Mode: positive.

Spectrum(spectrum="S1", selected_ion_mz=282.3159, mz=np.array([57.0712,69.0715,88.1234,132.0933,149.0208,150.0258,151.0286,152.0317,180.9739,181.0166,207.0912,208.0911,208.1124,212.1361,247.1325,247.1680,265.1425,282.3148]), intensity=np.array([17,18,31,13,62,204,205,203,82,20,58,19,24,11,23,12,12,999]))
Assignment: The ion is C19H40N+. Possibly formed in the source. RT = 333 s

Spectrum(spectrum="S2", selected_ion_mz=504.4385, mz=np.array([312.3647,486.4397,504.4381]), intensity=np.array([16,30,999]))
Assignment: The ion is C30H59NNaO3+. Another ion of the same compound would help confirm this. RT = 332 s

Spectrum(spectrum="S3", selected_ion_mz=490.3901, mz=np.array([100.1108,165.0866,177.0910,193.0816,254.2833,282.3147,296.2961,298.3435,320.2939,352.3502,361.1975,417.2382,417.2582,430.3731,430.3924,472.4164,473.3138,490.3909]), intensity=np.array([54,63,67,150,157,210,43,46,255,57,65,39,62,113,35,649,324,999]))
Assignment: Ion formula probably C30H52NO4+. This scan alone may not settle the call. RT = 339 s

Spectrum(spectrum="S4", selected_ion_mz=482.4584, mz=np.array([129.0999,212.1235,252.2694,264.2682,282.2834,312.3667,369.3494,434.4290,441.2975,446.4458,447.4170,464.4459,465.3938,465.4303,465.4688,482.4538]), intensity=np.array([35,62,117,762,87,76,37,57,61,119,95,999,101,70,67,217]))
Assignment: Tentatively the lipid Cer 30:1;O2 (C30H59NO3, [M+H]+). Estimated probability 0.62. RT = 332 s.
Fragment ions: 252.2694: C17H34N+; 264.2682: C18H34N+; 447.4170: C30H55O2+ loss of H2O + NH3; 464.4459: C30H58NO2+ loss of H2O; 465.4303: C30H57O3+ loss of NH3; 482.4538: C30H60NO3+ (precursor)

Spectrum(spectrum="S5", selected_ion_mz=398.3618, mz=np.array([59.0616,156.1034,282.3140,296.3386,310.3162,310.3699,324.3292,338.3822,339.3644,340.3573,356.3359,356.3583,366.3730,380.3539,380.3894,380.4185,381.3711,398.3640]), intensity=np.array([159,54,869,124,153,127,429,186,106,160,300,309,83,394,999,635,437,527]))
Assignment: The ion is C24H48NO3+. This scan alone may not settle the call. RT = 328 s

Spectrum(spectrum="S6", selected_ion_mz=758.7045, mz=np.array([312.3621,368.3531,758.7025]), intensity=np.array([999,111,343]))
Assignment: Tentative formulas, best first: C49H92NO4+ (81% of fragment height). Assuming C49H92NO4+: fragment formulas: 368.3531 C23H46NO2+, 312.3621 C21H46N+. RT = 327 s

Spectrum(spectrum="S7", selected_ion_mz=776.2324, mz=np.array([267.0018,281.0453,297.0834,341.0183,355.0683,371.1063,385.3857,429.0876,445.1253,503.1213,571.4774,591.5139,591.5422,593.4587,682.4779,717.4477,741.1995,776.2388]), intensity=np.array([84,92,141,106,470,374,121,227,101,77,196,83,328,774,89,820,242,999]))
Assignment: Reads as siloxane background ion. This scan alone may not settle the call. Estimated probability 0.93. RT = 332 s

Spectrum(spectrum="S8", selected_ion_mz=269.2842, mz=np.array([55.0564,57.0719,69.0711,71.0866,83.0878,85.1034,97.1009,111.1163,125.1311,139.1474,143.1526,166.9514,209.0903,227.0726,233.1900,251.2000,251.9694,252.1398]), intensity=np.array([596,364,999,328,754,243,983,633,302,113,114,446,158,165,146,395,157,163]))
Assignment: Ion formula probably C18H37O+. This scan alone may not settle the call. RT = 323 s

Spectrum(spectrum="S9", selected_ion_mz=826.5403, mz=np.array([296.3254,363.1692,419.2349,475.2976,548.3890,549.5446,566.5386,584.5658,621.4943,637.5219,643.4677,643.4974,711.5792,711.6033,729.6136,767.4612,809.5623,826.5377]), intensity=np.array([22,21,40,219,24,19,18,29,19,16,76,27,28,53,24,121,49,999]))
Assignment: Likely formula C46H78NO8P ([M+Na]+, ion C46H78NNaO8P+). Estimated probability 0.89. RT = 340 s.
Fragment ions: 475.2976: C28H44O4P+; 621.4943: C36H71NaO4P+; 767.4612: C43H69NaO8P+ loss of C3H9N; 826.5377: C46H78NNaO8P+ (precursor)

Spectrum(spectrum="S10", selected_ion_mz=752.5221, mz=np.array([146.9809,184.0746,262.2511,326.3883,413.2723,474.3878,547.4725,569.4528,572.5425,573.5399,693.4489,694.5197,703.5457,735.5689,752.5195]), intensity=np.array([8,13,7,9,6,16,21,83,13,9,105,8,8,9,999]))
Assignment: Likely formula C40H76NO8P ([M+Na]+, ion C40H76NNaO8P+). Estimated probability 0.95. RT = 340 s.
Fragment ions: 146.9809: C2H5NaO4P+; 184.0746: C12H10NO+; 547.4725: C35H63O4+; 693.4489: C37H67NaO8P+ loss of C3H9N; 752.5195: C40H76NNaO8P+ (precursor)

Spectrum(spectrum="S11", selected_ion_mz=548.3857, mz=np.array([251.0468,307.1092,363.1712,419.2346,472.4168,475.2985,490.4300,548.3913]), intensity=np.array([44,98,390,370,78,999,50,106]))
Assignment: Tentative formulas, best first: C32H55NO4P+ (82% of fragment height). RT = 341 s

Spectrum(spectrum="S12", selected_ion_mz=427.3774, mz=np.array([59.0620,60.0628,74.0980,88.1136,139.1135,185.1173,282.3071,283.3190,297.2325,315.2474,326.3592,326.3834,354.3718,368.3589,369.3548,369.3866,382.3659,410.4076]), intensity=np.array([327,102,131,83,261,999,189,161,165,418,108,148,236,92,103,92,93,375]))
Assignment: The ion is C26H51O4+. This scan alone may not settle the call. RT = 331 s

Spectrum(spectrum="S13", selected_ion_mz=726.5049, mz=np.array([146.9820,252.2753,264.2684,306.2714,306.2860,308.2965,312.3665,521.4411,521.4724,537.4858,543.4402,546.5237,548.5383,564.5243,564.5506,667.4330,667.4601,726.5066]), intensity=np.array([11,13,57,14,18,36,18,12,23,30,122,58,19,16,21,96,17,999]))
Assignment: Likely formula C38H74NO8P ([M+Na]+, ion C38H74NNaO8P+). This scan alone may not settle the call. Estimated probability 0.90. RT = 329 s.
Fragment ions: 146.9820: C2H5NaO4P+; 264.2684: C18H34N+; 521.4724: C37H61O+; 667.4330: C35H65NaO8P+ loss of C3H9N; 726.5066: C38H74NNaO8P+ (precursor)

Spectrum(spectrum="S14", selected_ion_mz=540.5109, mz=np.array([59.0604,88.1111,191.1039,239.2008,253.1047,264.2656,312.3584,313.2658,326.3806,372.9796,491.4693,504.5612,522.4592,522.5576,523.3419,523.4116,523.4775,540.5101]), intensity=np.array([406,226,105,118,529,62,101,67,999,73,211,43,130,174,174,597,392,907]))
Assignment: Small ions: 88.1111 C5H14N+, 59.0604 C2H7N2+. RT = 332 s

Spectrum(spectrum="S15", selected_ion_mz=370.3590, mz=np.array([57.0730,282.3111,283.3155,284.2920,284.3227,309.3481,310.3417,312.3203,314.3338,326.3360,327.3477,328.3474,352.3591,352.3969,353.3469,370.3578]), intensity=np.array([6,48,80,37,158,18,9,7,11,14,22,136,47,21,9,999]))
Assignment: Ion formula probably C23H46NO2+. The selected precursor is its M+2 isotope peak. RT = 334 s

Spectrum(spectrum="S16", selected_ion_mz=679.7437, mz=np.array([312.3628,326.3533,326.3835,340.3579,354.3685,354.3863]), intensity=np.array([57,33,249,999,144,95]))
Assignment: Tentative formulas, best first: C45H95N2O+ (53% of fragment height). RT = 337 s

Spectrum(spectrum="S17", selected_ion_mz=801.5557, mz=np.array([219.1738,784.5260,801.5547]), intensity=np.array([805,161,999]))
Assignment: [M+NH4]+ of C48H69N3O6; best candidate, uncertain: Irganox 3114, CC(C)(C)c1cc(Cn2c(=O)n(Cc3cc(C(C)(C)C)c(O)c(C(C)(C)C)c3)c(=O)n(Cc3cc(C(C)(C)C)c(O)c(C(C)(C)C)c3)c2=O)cc(C(C)(C)C)c1O. Estimated probability 0.65. RT = 340 s.
Fragment ions: 219.1738: C15H23O+; 784.5260: C48H70N3O6+ loss of NH3; 801.5547: C48H73N4O6+ (precursor)
Ranked candidates for C48H69N3O6 [M+NH4]+: Irganox 3114, CC(C)(C)c1cc(Cn2c(=O)n(Cc3cc(C(C)(C)C)c(O)c(C(C)(C)C)c3)c(=O)n(Cc3cc(C(C)(C)C)c(O)c(C(C)(C)C)c3)c2=O)cc(C(C)(C)C)c1O (0.65); none of these (0.35)

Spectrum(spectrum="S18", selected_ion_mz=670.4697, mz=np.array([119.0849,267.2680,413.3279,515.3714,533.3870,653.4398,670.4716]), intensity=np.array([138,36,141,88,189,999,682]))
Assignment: Neutral losses: NH3 to 653.4398. Small ions: 119.0849 C9H11+. RT = 326 s

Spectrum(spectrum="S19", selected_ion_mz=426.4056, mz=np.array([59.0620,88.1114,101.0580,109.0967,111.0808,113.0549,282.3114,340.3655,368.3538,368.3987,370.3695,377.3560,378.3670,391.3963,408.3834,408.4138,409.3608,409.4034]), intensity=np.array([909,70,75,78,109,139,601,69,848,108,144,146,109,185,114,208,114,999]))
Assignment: Small ions: 111.0808 C7H11O+, 88.1114 C5H14N+. RT = 334 s

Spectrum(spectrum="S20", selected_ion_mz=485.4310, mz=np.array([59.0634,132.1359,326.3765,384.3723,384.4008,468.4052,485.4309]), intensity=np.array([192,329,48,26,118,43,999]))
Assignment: Ion formula probably C28H57N2O4+. Another ion of the same compound would help confirm this. RT = 332 s

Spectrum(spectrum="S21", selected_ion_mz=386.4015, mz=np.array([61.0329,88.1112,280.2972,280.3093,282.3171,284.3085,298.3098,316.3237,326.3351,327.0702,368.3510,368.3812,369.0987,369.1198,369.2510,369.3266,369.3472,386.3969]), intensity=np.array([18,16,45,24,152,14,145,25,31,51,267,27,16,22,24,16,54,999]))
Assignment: Ion formula probably C24H52NO2+. RT = 328 s

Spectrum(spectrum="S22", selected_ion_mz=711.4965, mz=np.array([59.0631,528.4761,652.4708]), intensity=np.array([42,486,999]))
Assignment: Ion formula probably C42H67N2O7+. Another ion of the same compound would help confirm this. Estimated probability 0.82. RT = 327 s.
Fragment ions: 528.4761: C35H62NO2+ loss of C7H5NO5; 652.4708: C41H64O6+•

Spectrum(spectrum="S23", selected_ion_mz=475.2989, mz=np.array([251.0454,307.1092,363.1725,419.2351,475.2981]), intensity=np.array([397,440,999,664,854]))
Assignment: [M+H]+ of C28H43O4P; best candidate, uncertain: bis(2,4-ditert-butylphenyl) hydrogen phosphate, CC(C)(C)c1ccc(OP(=O)(O)Oc2ccc(C(C)(C)C)cc2C(C)(C)C)c(C(C)(C)C)c1. Estimated probability 0.59. RT = 339 s.
Fragment ions: 251.0454: C12H12O4P+; 307.1092: C16H20O4P+ loss of C12H24; 363.1725: C20H28O4P+ loss of C8H16; 419.2351: C24H36O4P+ loss of C4H8; 475.2981: C28H44O4P+ (precursor)
Ranked candidates for C28H43O4P [M+H]+: bis(2,4-ditert-butylphenyl) hydrogen phosphate, CC(C)(C)c1ccc(OP(=O)(O)Oc2ccc(C(C)(C)C)cc2C(C)(C)C)c(C(C)(C)C)c1 (0.59); none of these (0.41)

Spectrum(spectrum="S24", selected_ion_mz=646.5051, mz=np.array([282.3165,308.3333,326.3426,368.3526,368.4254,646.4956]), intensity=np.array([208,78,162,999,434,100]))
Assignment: Tentative formulas, best first: C39H68NO6+ (78% of fragment height). Assuming C39H68NO6+: main product ions: 368.4254 C25H54N+, 368.3526 C23H46NO2+, 326.3426 C21H44NO+, 282.3165 C19H40N+. RT = 334 s

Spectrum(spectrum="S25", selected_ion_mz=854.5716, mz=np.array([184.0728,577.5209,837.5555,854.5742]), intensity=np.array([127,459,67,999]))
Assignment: Ion formula probably C43H85NO13P+. Estimated probability 0.59. RT = 343 s.
Fragment ions: 184.0728: C5H15NO4P+; 854.5742: C43H85NO13P+ (precursor)

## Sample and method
Species: Mus musculus
Strain: C57BL/6
Material: dorsal root ganglia
Treatment: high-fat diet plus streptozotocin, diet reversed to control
Time: 24 weeks of age
Title: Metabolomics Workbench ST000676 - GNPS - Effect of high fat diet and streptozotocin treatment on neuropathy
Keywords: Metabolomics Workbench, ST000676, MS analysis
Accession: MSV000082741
